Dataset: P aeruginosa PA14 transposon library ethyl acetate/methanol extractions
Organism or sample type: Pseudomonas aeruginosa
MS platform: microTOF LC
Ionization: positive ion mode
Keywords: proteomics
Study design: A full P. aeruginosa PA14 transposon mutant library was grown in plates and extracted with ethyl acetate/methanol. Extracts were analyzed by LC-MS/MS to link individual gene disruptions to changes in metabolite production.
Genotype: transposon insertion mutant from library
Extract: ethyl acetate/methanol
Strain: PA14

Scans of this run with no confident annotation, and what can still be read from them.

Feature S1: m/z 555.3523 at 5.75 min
169.053 (4);
187.057 (7) C6H12NaO5+;
211.133 (31) C12H19O3+;
212.136 (8);
227.110 (3) C8H19O7+;
239.161 (17) C12H24NaO3+;
263.041 (4);
268.165 (4);
270.188 (6);
274.142 (5);
313.103 (4);
334.711 (4);
349.161 (4);
357.191 (42);
358.197 (4);
385.230 (9);
386.225 (8);
409.296 (50);
410.304 (10);
535.332 (4);
553.332 (5);
555.350 (100) C28H52NaO9+ (precursor)
Interpretation: Tentatively CCCCCCCCCC(CC(=O)O)OC(=O)CC(CCCCCCC)OC1OC(C)C(O)C(O)C1O or a related isomer (C28H52O9, [M+Na]+).
Structure candidates for C28H52O9 [M+Na]+, most likely first: CCCCCCCCCC(CC(=O)O)OC(=O)CC(CCCCCCC)OC1OC(C)C(O)C(O)C1O 0.41; CCCCCCCCCC(CC(=O)OC(CCCCCCC)CC(=O)O)OC1OC(C)C(O)C(O)C1O 0.14; none of these 0.45

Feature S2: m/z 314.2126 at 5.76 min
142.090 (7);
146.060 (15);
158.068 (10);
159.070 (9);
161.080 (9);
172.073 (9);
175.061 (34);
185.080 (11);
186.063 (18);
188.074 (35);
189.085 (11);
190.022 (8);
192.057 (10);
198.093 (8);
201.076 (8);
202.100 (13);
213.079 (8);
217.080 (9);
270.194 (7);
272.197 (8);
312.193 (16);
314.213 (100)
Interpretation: C20H28NO2+; most likely C20H27NO2 as [M+H]+. No structure assigned.

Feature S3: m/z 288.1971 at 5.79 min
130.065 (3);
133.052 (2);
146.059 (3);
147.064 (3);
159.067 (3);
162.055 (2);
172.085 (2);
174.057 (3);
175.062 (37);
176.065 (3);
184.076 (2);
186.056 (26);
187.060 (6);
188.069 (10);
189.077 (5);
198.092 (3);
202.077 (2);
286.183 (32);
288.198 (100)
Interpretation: The ion is C18H26NO2+.

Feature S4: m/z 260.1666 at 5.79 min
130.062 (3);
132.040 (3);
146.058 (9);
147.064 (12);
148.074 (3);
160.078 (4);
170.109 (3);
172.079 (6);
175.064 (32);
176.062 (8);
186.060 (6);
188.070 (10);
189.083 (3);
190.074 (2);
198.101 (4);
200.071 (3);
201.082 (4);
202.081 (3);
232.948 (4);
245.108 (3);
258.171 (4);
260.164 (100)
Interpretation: [M+H]+ of C16H21NO2; best candidate, uncertain: 2-heptyl-3-hydroxy-4(1H)-Quinolone, CCCCCCCc1nc2ccccc2c(O)c1O.

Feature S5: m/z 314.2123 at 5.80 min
85.100 (6) C6H13+;
133.052 (6);
146.063 (6);
147.063 (5);
159.066 (7);
170.142 (5);
172.076 (6) C11H10NO+;
174.055 (7) C10H8NO2+;
175.062 (41);
176.063 (5);
177.045 (5);
186.057 (6);
187.063 (4);
188.082 (5);
189.091 (4) C12H13O2+;
201.073 (5);
214.089 (4) C13H12NO2+;
226.121 (6) C15H16NO+ (loss of C5H12O);
257.045 (5);
312.219 (4);
312.368 (7);
314.211 (100) C20H28NO2+ (precursor)
Interpretation: Best ion formula, uncertain: C20H28NO2+.
Structure candidates for C20H27NO2 [M+H]+, most likely first: 1-hydroxy-2-[(Z)-undec-4-enyl]quinolin-4-one, CCCCCCC=CCCCc1cc(=O)c2ccccc2n1O 0.20; 2-((Z)-undec-4'-enyl)-4-hydroxyquinoline N-oxide, CCCCCCC=CCCCc1cc(O)c2ccccc2[n+]1[O-] 0.08; CCCCCCCC=CCc1c(C)c(=O)c2ccccc2n1O (in silico) 0.04; none of these 0.68

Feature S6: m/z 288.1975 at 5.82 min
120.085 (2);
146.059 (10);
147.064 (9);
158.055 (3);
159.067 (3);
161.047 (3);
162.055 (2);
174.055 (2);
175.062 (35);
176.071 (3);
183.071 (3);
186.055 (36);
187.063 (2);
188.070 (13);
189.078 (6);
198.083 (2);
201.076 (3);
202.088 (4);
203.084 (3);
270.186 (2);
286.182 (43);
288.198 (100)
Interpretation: Likely calcium adduct ion: CaC17H30N+.

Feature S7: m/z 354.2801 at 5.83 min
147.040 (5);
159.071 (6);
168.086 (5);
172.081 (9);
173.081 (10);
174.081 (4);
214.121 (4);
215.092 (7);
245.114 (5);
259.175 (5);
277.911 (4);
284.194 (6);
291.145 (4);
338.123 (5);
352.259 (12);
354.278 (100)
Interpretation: Best ion formula, uncertain: C24H36NO+. A better scan would help confirm this.

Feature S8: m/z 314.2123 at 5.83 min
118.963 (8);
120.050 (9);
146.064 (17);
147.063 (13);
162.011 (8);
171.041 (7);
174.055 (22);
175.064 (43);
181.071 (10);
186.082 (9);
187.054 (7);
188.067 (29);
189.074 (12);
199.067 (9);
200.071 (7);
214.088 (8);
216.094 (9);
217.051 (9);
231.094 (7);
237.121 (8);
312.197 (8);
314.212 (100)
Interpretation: C20H28NO2+; most likely C20H27NO2 as [M+H]+. No structure assigned.
